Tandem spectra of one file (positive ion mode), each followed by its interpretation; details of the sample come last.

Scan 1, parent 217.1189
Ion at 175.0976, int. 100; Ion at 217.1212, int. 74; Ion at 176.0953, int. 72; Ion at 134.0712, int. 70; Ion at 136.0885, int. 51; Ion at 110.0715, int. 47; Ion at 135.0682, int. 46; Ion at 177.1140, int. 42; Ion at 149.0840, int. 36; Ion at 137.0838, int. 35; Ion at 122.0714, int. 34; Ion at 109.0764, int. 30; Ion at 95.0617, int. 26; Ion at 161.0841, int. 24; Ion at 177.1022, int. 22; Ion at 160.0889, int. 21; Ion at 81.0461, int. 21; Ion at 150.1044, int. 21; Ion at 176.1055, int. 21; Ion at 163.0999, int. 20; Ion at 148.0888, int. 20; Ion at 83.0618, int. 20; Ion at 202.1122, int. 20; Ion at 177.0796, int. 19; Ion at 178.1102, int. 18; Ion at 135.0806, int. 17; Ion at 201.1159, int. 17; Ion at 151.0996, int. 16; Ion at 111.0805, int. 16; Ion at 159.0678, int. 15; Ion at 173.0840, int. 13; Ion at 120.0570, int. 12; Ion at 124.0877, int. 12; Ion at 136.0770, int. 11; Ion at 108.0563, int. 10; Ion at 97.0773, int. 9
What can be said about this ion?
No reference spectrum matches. No formula scored well. Low-mass fragments fit 134.0712 C7H8N3+, 122.0714 C6H8N3+, 111.0805 C7H11O+, 110.0715 C5H8N3+, 109.0764 C6H9N2+. Possible markers: 110.0715 (histidine immonium). Retention 419 s.

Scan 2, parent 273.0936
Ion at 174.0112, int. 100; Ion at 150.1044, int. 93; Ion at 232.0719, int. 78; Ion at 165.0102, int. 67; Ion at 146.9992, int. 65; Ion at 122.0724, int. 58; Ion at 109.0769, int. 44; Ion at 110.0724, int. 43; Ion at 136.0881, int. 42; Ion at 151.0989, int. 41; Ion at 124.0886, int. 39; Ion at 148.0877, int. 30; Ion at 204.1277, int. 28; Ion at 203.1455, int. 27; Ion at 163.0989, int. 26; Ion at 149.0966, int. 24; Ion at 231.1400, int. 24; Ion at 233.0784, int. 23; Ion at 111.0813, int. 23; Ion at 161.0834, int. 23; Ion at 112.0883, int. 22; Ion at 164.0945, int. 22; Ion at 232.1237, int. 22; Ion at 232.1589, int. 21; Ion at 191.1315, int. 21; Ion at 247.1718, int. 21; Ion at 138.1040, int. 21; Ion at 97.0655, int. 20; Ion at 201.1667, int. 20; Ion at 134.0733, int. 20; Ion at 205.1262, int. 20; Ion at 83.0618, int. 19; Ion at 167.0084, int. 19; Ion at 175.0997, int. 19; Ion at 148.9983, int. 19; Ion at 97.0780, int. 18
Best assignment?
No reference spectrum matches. No formula scored well. Retention 435 s.

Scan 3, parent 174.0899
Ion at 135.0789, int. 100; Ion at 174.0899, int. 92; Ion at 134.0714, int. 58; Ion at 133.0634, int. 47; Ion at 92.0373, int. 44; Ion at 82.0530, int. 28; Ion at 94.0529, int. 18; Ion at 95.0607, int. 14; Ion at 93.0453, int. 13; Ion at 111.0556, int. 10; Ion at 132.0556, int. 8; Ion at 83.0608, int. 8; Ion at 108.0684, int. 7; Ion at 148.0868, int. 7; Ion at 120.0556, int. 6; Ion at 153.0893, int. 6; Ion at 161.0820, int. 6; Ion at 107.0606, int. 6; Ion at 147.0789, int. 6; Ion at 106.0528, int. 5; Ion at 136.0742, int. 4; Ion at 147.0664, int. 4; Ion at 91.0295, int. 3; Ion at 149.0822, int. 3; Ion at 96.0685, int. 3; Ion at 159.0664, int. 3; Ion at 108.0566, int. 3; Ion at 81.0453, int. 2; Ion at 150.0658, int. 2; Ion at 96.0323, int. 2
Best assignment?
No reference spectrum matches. No formula scored well. Low-mass fragments fit 161.0820 C8H9N4+, 134.0714 C7H8N3+, 132.0556 C7H6N3+, 120.0556 C6H6N3+, 107.0606 C6H7N2+, 95.0607 C5H7N2+. Retention 421 s.

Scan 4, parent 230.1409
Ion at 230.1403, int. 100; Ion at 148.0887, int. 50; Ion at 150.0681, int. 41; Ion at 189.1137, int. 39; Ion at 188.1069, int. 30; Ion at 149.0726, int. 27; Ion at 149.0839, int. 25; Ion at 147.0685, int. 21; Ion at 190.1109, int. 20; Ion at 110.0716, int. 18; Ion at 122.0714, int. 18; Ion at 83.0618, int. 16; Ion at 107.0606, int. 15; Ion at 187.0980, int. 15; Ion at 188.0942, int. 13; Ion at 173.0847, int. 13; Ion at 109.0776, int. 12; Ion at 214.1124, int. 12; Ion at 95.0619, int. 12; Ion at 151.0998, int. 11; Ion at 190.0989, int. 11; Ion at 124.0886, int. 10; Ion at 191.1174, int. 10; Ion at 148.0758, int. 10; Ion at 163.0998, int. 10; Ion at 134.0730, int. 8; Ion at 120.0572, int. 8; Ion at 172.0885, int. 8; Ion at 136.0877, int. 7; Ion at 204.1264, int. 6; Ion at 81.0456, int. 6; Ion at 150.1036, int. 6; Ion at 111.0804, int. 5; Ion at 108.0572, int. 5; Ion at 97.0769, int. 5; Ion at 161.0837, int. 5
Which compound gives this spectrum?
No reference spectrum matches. No formula scored well. Neutral losses: C3H6 to 188.0942. Low-mass fragments fit 122.0714 C6H8N3+, 110.0716 C5H8N3+, 107.0606 C6H7N2+. Possible markers: 110.0716 (histidine immonium). Retention 442 s.

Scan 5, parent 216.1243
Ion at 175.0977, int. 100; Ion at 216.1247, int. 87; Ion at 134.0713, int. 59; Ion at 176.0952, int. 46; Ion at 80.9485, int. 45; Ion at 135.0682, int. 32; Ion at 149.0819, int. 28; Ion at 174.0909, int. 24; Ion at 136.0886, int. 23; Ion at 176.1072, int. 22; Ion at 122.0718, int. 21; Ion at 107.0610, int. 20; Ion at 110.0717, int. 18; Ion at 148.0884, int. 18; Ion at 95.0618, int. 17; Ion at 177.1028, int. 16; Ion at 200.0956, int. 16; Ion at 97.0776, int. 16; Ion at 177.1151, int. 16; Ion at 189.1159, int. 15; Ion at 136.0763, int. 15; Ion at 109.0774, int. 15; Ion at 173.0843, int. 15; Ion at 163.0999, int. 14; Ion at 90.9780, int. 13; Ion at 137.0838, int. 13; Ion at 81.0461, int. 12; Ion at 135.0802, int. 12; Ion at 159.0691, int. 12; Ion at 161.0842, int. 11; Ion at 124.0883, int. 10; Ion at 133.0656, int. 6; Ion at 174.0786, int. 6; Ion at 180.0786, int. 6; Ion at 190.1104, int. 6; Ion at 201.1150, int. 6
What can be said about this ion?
The ion is C11H14N5+. This scan alone may not settle the call. Retention 439 s.

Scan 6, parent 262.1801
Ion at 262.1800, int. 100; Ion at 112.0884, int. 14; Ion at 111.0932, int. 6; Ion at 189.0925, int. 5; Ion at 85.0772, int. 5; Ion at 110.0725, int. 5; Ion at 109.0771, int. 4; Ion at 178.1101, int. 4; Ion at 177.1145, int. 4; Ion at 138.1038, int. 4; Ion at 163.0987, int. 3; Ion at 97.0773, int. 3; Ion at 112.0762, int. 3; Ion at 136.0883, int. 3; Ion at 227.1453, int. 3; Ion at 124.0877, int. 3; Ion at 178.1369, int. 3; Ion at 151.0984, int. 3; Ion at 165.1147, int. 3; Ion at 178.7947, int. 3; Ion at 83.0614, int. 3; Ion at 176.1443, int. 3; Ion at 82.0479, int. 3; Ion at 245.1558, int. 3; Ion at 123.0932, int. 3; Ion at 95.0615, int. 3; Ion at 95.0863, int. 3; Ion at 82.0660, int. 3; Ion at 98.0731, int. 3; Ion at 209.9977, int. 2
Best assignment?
Ion formula probably C16H24NO2+. Retention 430 s.
Peak formulas, by exact mass: 262.1800 = C16H24NO2+ (precursor) | 176.1443 = C12H18N+ (C4H6O2 lost) | 165.1147 = C10H15NO+• | 163.0987 = C10H13NO+• | 151.0984 = C9H13NO+• | 136.0883 = C9H12O+• | 112.0762 = C6H10NO+ (C10H14O lost) | 95.0863 = C7H11+ (C9H13NO2 lost) | 82.0660 = C5H8N+ (C11H16O2 lost)

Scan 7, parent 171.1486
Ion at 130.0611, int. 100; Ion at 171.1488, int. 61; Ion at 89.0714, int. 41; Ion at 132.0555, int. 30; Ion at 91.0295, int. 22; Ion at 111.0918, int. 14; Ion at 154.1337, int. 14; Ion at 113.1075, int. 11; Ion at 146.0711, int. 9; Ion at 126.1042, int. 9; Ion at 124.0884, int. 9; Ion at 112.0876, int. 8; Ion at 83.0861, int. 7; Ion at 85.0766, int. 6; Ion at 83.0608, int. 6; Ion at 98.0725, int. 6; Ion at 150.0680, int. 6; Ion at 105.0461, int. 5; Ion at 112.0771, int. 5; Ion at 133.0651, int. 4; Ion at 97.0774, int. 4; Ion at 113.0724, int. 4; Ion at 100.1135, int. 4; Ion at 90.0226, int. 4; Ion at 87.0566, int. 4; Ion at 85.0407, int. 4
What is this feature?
Ion formula probably C9H19N2O+. This scan alone may not settle the call. Retention 434 s.

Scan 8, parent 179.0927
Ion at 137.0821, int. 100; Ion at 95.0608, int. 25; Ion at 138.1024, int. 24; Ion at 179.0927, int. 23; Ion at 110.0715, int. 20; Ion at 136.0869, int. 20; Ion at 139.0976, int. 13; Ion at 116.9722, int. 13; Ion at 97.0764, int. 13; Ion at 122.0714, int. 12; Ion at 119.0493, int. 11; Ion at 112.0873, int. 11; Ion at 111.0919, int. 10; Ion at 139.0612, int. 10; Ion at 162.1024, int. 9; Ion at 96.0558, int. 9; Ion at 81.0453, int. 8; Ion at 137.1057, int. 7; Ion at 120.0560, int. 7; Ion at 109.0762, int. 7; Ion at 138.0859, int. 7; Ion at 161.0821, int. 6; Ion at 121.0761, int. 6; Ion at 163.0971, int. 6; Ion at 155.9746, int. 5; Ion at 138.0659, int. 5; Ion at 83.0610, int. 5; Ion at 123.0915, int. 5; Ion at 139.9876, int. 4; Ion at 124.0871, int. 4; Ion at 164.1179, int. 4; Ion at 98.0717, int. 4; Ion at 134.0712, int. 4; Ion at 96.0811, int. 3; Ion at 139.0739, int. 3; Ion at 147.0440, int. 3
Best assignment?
C8H11N4O+; most likely C8H10N4O as [M+H]+. No structure assigned. Retention 443 s.
Peak formulas, by exact mass: 179.0927 = C8H11N4O+ (precursor) | 161.0821 = C8H9N4+ (H2O lost) | 139.0612 = C5H7N4O+ (C3H4 lost) | 138.0659 = C6H8N3O+ (C2H3N lost) | 137.0821 = C6H9N4+ (C2H2O lost) | 136.0869 = C7H10N3+ (HNCO lost) | 124.0871 = C6H10N3+ (C2HNO lost) | 122.0714 = C6H8N3+ (C2H3NO lost) | 121.0761 = C7H9N2+ (CH2N2O lost) | 120.0560 = C6H6N3+ (C2H5NO lost) | 112.0873 = C5H10N3+ (C3HNO lost) | 111.0919 = C6H11N2+ (C2N2O lost) | 110.0715 = C5H8N3+ (C3H3NO lost) | 109.0762 = C6H9N2+ (C2H2N2O lost) | 97.0764 = C5H9N2+ (C3H2N2O lost) | 96.0558 = C4H6N3+ (C4H5NO lost) | 95.0608 = C5H7N2+ (C3H4N2O lost) | 83.0610 = C4H7N2+ (C4H4N2O lost) | 81.0453 = C4H5N2+ (C4H6N2O lost)

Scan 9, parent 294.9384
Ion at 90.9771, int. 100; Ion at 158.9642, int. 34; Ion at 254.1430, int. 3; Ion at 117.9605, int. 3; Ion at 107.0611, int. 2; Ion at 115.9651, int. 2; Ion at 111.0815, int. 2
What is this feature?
Likely inorganic or metal-containing ion. Retention 438 s.

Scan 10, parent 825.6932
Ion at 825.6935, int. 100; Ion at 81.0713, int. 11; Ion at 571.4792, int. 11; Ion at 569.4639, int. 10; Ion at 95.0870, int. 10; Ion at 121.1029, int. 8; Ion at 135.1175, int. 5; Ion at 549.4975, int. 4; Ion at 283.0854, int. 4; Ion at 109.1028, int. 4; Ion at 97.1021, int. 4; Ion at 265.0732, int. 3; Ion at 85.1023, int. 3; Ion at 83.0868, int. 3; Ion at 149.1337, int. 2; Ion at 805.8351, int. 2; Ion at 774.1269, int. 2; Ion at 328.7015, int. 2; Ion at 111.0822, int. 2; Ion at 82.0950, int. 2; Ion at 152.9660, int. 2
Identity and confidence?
Ion formula probably C53H93O6+. This scan alone may not settle the call. Retention 440 s.

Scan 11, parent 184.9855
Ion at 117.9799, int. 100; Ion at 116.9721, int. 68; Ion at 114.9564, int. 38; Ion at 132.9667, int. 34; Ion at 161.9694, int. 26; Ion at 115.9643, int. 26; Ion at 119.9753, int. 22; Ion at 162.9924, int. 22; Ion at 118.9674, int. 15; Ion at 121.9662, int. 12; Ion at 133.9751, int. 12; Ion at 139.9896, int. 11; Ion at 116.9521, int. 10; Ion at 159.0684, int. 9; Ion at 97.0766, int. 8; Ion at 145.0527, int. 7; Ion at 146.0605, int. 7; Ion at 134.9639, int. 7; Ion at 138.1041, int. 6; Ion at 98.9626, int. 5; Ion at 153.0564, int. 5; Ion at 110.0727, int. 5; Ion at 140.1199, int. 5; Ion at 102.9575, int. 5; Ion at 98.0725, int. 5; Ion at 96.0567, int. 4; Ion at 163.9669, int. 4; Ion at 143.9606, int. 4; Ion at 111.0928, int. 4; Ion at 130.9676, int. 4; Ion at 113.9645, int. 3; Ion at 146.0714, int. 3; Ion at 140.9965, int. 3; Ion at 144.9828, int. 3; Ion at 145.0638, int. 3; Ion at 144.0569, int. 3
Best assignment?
Likely inorganic or metal-containing ion. Retention 419 s.

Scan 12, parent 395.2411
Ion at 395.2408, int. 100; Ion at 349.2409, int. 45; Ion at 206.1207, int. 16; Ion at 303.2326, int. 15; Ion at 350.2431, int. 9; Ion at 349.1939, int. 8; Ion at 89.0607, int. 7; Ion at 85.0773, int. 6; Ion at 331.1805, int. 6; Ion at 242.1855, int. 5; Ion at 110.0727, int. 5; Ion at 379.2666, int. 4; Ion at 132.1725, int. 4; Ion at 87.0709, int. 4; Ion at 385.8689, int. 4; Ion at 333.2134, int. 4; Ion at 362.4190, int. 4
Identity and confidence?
Ion formula probably C20H36NaO6+. This scan alone may not settle the call. Retention 424 s.

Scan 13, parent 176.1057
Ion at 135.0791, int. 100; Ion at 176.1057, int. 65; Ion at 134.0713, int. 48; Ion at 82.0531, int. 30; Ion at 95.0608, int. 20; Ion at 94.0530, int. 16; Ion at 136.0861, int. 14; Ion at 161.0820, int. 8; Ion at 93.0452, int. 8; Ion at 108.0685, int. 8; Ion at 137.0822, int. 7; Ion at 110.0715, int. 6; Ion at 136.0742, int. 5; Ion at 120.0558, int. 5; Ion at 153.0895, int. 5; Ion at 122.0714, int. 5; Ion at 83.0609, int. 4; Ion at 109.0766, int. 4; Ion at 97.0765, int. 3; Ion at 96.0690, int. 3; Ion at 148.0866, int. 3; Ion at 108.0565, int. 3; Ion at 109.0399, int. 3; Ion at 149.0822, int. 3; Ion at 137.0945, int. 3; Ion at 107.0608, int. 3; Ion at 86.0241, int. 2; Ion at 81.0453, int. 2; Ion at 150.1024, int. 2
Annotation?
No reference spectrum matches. No formula scored well. Low-mass fragments fit 161.0820 C8H9N4+, 137.0822 C6H9N4+, 134.0713 C7H8N3+, 122.0714 C6H8N3+, 120.0558 C6H6N3+, 110.0715 C5H8N3+. Retention 418 s.

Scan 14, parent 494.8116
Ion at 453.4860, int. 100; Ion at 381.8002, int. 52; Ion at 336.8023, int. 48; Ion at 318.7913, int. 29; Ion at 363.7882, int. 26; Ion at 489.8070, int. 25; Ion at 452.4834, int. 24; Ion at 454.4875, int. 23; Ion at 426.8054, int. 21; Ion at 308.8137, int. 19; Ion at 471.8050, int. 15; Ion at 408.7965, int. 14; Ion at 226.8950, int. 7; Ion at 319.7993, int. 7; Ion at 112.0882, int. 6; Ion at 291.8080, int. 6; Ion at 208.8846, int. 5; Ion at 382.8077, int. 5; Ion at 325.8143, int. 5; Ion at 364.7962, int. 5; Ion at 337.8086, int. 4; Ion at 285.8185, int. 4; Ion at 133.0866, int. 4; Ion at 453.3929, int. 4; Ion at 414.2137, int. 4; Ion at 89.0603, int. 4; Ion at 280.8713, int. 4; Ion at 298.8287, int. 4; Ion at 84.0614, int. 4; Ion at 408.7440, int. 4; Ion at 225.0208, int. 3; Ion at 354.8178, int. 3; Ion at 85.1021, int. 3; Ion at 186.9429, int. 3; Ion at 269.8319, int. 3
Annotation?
Likely inorganic or metal-containing ion. Retention 419 s.

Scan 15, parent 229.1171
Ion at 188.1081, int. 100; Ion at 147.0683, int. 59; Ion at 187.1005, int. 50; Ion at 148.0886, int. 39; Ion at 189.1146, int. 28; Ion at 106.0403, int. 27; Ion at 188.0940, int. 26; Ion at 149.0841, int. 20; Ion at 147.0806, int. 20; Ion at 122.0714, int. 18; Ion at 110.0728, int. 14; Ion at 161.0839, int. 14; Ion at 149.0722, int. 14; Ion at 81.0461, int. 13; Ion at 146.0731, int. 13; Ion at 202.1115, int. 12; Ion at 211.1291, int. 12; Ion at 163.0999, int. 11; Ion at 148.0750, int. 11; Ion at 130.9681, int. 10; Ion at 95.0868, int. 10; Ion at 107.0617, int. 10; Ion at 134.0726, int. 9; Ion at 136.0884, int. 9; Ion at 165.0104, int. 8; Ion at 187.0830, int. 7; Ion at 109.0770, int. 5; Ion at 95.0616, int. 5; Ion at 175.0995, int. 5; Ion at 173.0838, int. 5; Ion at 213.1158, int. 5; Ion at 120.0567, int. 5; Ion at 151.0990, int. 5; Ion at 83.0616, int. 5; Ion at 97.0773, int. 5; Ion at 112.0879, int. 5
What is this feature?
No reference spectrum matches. No formula scored well. Low-mass fragments fit 122.0714 C6H8N3+, 106.0403 C5H4N3+. Retention 429 s.

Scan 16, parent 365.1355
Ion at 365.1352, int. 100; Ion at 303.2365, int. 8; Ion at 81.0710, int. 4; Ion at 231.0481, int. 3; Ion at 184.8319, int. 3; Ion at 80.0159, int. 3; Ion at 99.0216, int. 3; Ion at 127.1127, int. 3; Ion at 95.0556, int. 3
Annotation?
The ion is C20H22NaO5+. Another ion of the same compound would help confirm this. Retention 417 s.

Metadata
Listed for the study as a whole: Homo sapiens, environmental samples
MS platform: Orbitrap (Q-Exactive)
Preparation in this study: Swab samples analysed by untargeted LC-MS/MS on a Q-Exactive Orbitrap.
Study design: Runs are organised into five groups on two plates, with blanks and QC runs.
Material: swab
MassIVE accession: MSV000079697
